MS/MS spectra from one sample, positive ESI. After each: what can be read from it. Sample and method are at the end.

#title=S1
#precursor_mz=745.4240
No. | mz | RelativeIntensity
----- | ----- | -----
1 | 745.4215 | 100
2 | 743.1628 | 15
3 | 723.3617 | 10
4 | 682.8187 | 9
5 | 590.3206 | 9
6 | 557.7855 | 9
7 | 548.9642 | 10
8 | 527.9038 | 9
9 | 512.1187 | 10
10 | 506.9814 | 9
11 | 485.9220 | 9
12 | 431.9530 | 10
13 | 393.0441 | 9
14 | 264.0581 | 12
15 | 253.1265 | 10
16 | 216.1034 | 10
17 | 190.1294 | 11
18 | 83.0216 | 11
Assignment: Tentative composition C32H66NaO17+. This ion alone may not settle the call. Eluted at 2.8 min.

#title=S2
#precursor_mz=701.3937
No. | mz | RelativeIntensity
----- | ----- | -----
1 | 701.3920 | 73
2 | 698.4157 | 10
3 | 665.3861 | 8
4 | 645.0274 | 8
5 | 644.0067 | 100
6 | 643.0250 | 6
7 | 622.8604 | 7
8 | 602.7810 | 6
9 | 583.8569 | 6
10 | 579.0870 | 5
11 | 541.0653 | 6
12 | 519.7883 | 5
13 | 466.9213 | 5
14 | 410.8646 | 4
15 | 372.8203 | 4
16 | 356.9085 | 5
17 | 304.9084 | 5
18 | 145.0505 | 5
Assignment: Tentative composition C30H62NaO16+. This ion alone may not settle the call. Much of the strong signal is not assigned to this ion. Eluted at 2.7 min.

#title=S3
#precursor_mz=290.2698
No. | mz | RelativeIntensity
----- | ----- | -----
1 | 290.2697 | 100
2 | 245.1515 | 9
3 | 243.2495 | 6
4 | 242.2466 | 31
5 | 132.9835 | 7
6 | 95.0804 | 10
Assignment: Tentative composition C16H36NO3+. Eluted at 3.7 min.

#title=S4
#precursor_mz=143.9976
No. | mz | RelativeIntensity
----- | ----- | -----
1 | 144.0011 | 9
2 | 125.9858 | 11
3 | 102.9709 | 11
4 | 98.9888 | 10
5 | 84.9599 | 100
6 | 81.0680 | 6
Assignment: Likely inorganic or metal-containing ion. Eluted at 0.2 min.

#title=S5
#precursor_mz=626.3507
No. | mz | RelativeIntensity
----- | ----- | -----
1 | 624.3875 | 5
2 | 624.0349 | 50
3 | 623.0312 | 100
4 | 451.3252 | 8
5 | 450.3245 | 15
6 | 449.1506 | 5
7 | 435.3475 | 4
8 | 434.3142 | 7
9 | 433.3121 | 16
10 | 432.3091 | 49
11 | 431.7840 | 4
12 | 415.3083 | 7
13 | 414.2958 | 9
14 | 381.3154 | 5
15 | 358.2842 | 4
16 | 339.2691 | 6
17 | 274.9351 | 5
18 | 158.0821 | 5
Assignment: Tentative composition C32H52NO11+. Much of the strong signal is not assigned to this ion. Eluted at 3.5 min.

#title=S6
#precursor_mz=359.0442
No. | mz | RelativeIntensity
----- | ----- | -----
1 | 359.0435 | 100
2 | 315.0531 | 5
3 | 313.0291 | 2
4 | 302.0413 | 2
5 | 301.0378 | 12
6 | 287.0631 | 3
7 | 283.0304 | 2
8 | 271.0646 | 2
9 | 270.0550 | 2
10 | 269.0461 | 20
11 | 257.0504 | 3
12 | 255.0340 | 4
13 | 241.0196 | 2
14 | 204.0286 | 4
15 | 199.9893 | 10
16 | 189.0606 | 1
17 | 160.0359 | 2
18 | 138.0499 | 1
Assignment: Tentative composition C10H8N8NaO6+. This ion alone may not settle the call. Eluted at 0.3 min.
Fragment ions: 359.0435 C10H8N8NaO6+ precursor | 315.0531 C9H8N8NaO4+ loss of CO2 | 301.0378 C8H6N8NaO4+ loss of C2H2O2

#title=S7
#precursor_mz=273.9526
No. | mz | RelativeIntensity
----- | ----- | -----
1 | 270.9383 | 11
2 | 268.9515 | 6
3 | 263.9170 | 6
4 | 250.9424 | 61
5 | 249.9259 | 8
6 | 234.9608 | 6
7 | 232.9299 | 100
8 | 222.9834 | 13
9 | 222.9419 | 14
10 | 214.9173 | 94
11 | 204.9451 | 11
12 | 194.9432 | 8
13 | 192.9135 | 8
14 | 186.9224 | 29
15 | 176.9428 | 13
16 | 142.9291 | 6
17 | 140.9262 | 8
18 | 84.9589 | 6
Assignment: Likely inorganic or metal-containing ion. Eluted at 0.2 min.

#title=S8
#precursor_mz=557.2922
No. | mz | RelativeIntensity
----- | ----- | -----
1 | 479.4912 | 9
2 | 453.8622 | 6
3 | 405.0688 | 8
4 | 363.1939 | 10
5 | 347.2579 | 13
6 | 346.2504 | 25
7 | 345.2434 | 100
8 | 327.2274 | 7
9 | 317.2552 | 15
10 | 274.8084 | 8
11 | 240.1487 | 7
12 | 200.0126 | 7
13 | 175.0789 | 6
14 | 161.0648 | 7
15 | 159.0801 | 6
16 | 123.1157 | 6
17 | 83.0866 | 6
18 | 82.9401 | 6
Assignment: Tentative composition C28H45O11+. A better scan would help confirm this. Eluted at 3.8 min.
Fragment ions: 347.2579 C22H35O3+ | 345.2434 C22H33O3+ | 327.2274 C22H31O2+ | 159.0801 C11H11O+ | 123.1157 C9H15+ | 83.0866 C6H11+

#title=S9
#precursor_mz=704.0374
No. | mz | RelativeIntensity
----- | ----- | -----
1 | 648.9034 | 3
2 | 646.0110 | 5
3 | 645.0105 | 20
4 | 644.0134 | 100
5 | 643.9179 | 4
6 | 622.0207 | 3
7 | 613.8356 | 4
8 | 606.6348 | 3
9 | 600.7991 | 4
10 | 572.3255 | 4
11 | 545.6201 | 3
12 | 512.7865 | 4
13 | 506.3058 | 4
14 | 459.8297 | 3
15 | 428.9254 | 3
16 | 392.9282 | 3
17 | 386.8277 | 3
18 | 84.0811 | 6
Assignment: Losses from the precursor: C2H4O2 to 644.0134. By mass alone: 84.0811 C5H10N+. Eluted at 1.6 min.

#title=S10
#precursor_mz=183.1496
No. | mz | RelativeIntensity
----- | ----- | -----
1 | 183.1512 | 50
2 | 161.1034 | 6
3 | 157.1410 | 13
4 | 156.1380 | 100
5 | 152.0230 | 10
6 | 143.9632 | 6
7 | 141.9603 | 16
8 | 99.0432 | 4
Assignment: C10H19N2O+; most likely C10H18N2O as [M+H]+. No structure assigned. A better scan would help confirm this. Eluted at 3.0 min.
Fragment ions: 156.1380 C9H18NO+ loss of HCN

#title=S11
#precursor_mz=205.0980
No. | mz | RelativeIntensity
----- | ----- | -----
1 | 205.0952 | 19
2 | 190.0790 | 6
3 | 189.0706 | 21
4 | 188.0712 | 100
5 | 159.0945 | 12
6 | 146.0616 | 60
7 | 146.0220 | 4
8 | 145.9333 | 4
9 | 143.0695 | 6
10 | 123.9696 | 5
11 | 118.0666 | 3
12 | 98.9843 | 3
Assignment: C11H13N2O2+; most likely C11H12N2O2 as [M+H]+. No structure assigned. A better scan would help confirm this. Eluted at 1.2 min.
Fragment ions: 205.0952 C11H13N2O2+ precursor | 188.0712 C11H10NO2+ loss of NH3
Candidates for C11H12N2O2 [M+H]+, with the chance of each: 0.33 Tryptophan, NC(Cc1c[nH]c2ccccc12)C(=O)O | 0.16 2-(1H-indol-3-ylmethylamino)acetic acid, O=C(O)CNCc1c[nH]c2ccccc12 | 0.51 none of these

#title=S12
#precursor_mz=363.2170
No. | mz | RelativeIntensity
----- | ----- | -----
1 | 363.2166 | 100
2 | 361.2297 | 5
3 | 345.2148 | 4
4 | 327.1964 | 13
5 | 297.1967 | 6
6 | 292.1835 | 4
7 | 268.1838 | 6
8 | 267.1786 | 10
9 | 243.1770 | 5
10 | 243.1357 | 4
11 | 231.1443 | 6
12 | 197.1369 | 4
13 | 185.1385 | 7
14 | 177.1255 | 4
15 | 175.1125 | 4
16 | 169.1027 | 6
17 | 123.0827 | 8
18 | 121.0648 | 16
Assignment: Tentative composition C21H31O5+. Eluted at 3.1 min.

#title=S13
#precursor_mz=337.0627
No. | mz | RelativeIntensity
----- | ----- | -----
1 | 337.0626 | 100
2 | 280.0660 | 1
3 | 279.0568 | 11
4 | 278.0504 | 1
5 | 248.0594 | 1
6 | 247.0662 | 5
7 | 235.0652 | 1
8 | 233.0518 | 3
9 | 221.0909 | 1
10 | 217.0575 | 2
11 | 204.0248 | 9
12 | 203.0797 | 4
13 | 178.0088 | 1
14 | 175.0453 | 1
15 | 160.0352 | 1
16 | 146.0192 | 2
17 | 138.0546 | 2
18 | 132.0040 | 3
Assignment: Tentative composition C10H9N8O6+. A better scan would help confirm this. Eluted at 0.3 min.
Fragment ions: 337.0626 C10H9N8O6+ precursor | 279.0568 C8H7N8O4+ loss of C2H2O2 | 247.0662 C8H7N8O2+ loss of C2H2O4
Candidates for C5H4N4O3 [2M+H]+, with the chance of each: 0.30 Uric acid, O=c1[nH]c(=O)c2[nH]c(O)nc2[nH]1 | 0.70 none of these

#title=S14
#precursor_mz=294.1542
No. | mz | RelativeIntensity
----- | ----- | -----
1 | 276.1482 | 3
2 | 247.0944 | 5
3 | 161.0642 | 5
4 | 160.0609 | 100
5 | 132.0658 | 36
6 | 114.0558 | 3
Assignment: C12H24NO7+; most likely C12H23NO7 as [M+H]+. No structure assigned. Class: Carboxylic acids and derivatives. Eluted at 0.4 min.
Fragment ions: 160.0609 C6H10NO4+ | 132.0658 C5H10NO3+

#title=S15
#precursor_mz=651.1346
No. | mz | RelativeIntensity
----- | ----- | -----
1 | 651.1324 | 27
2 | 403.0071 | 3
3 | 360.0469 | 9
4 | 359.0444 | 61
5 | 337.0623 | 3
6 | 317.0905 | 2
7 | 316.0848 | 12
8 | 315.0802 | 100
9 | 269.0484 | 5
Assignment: Candidate ion formulas, none certain: C30H28NaO15+ (score 0.12, explains 100%). Eluted at 0.3 min.

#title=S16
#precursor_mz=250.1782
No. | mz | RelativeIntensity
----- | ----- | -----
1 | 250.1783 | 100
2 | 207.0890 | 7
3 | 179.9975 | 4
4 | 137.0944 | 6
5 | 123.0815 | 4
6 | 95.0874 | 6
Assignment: Ion formula C13H25NNaO2+; adduct and structure open. This ion alone may not settle the call. Eluted at 3.6 min.

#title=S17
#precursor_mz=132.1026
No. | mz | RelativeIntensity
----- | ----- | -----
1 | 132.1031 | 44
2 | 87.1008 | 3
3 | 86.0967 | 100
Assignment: Tentatively Leucine, CC(C)CC(N)C(=O)O or a related isomer (C6H13NO2, [M+H]+). Class: Carboxylic acids and derivatives. Eluted at 0.4 min.
Fragment ions: 86.0967 C5H12N+ loss of CH2O2
Candidates for C6H13NO2 [M+H]+, with the chance of each: 0.61 Leucine, CC(C)CC(N)C(=O)O | 0.07 Isoleucine, CCC(C)C(N)C(=O)O | 0.32 none of these

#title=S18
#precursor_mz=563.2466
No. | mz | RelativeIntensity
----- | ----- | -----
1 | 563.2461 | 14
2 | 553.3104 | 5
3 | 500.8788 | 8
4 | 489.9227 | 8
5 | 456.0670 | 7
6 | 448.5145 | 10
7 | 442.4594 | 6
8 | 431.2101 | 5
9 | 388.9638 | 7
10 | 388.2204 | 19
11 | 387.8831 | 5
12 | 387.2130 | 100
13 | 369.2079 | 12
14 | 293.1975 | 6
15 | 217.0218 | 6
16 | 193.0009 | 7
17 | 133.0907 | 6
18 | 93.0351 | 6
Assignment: Tentative composition C27H40NaO11+. A better scan would help confirm this. Eluted at 3.5 min.
Fragment ions: 563.2461 C27H40NaO11+ precursor | 387.2130 C21H32NaO5+ | 293.1975 C14H29O6+

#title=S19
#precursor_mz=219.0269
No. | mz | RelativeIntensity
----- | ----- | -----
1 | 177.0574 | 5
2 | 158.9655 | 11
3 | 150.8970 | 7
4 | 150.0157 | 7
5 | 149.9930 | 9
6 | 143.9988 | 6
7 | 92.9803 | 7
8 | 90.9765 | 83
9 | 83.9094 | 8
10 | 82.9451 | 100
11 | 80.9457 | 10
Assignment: Likely inorganic or metal-containing ion. A better scan would help confirm this. Eluted at 0.2 min.

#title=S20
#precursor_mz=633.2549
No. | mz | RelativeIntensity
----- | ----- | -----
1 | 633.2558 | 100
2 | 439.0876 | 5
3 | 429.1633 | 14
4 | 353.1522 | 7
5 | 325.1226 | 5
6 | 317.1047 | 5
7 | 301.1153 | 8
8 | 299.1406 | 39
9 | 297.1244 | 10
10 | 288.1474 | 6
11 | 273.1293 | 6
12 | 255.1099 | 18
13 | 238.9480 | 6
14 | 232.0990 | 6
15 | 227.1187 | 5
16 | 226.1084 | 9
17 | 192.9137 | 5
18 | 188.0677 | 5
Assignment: Tentative composition C33H37N4O9+. The call may need more than this one scan. Eluted at 3.7 min.
Fragment ions: 633.2558 C33H37N4O9+ precursor | 439.0876 C20H15N4O8+ | 288.1474 C19H18N3+ | 227.1187 C14H15N2O+

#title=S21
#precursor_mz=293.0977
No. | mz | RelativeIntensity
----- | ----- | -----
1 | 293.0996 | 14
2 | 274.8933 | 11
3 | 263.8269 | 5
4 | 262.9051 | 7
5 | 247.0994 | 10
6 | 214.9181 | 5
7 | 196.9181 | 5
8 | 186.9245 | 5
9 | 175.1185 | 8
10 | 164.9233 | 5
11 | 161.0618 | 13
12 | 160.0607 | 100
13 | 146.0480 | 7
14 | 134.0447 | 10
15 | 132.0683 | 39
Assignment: Tentatively EDTA, O=C(O)CN(CCN(CC(=O)O)CC(=O)O)CC(=O)O (C10H16N2O8, [M+H]+). Class: Carboxylic acids and derivatives. Eluted at 1.0 min.
Fragment ions: 293.0996 C10H17N2O8+ precursor | 160.0607 C6H10NO4+ | 134.0447 C4H8NO4+
Candidates for C10H16N2O8 [M+H]+, with the chance of each: 0.61 EDTA, O=C(O)CN(CCN(CC(=O)O)CC(=O)O)CC(=O)O | 0.06 O=CC(O)N(CCN(CC(=O)O)CC(=O)O)CC(=O)O | 0.03 CC(=O)ON(CCN(CC(=O)O)CC(=O)O)CC(=O)O | 0.03 O=COCN(CCN(CC(=O)O)CC(=O)O)COC=O | 0.27 none of these

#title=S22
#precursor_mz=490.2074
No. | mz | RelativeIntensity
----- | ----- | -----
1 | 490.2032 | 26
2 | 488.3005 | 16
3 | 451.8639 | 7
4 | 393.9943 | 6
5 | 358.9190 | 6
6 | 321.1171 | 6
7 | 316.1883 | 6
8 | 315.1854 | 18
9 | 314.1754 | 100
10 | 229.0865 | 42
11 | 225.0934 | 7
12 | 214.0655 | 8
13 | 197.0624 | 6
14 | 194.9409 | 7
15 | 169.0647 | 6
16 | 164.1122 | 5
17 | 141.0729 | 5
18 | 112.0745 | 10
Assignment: C25H32NO9+; most likely C25H31NO9 as [M+H]+. No structure assigned. Class: Organooxygen compounds. A better scan would help confirm this. Eluted at 3.2 min.
Fragment ions: 490.2032 C25H32NO9+ precursor | 321.1171 C13H21O9+ | 314.1754 C19H24NO3+ | 229.0865 C14H13O3+ | 169.0647 C12H9O+ | 112.0745 C6H10NO+
Candidates for C25H31NO9 [M+H]+, with the chance of each: 0.10 COc1cc(C=CC=CC=CC(=O)N2CCCCC2)ccc1OC1OC(C(=O)O)C(O)C(O)C1O (in silico) | 0.90 none of these

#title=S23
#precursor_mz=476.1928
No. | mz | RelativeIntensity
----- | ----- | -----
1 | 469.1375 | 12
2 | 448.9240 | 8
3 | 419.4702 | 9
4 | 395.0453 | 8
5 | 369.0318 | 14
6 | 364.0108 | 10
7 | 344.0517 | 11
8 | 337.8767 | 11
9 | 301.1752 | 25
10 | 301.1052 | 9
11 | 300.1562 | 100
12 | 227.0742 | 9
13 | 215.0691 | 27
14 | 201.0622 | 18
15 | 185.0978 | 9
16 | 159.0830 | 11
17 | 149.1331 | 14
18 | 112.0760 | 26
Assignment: Tentative composition C24H30NO9+. A better scan would help confirm this. Eluted at 3.2 min.
Fragment ions: 301.1052 C17H17O5+ | 300.1562 C18H22NO3+ | 227.0742 C7H15O8+ | 215.0691 C13H11O3+ | 149.1331 C11H17+ | 112.0760 C6H10NO+

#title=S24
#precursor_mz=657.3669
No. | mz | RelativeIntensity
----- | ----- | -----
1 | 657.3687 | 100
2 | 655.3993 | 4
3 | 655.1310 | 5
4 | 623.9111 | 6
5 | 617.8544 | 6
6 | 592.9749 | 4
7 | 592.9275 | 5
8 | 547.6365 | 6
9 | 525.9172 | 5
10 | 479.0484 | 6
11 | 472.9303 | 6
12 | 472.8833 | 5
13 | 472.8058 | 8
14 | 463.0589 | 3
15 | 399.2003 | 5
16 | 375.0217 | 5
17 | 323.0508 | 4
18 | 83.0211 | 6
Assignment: Tentative composition C28H58NaO15+. This ion alone may not settle the call. Eluted at 2.7 min.

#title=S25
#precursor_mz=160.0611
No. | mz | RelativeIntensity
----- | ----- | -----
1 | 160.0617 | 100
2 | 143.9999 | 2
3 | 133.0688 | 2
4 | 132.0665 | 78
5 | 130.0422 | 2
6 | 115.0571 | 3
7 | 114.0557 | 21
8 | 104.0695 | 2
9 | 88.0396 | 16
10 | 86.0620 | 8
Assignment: Candidate ion formulas, none certain: C6H10NO4+ (score 0.81, explains 66%). Top candidate: [M+H]+ of C6H9NO4. If C6H10NO4+: fragments: 132.0665 C5H10NO3+, 114.0557 C5H8NO2+, 88.0396 C3H6NO2+. Losses from the precursor: CO to 132.0665, CH2O2 to 114.0557. Eluted at 0.3 min.

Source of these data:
Organism: Homo sapiens
Mass spectrometer: maXis
Data set: DrugMetabolism
Keywords: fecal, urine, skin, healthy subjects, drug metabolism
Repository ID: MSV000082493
